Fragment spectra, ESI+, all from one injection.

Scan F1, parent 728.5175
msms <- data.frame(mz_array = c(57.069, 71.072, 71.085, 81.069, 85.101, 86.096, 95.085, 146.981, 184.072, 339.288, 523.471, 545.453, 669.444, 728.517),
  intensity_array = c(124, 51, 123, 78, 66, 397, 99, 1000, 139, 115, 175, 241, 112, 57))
Peaks explained: 545.453 C35H61O4+, 339.288 C21H39O3+, 146.981 C2H5NaO4P+, 86.096 C5H12N+, 71.085 C5H11+, 57.069 C4H9+. C38H76NNaO8P+; most likely C38H76NO8P as [M+Na]+. No structure assigned. Class: Glycerophospholipids. Eluted at 17.3 min.

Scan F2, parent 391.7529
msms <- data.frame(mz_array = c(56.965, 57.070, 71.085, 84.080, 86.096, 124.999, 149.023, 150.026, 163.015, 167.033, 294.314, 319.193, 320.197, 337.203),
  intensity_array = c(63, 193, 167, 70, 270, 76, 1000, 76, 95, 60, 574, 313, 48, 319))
By mass alone: 86.096 C5H12N+, 71.085 C5H11+, 57.070 C4H9+. Eluted at 17.3 min.

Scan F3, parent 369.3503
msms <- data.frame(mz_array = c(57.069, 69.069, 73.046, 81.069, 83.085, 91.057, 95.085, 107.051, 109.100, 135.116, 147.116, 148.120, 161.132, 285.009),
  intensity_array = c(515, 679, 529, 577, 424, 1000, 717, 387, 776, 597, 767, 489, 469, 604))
By mass alone: 147.116 C11H15+, 109.100 C8H13+, 95.085 C7H11+. Eluted at 17.3 min.

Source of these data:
Sample origin: Homo sapiens
Instrument: Orbitrap Fusion Lumos
Extract: cold ethanol protein precipitation
Group: suite 3 material C
Method: C18 HSS T3, positive mode
Material: plasma (NIST RM 8231 suite)
Title: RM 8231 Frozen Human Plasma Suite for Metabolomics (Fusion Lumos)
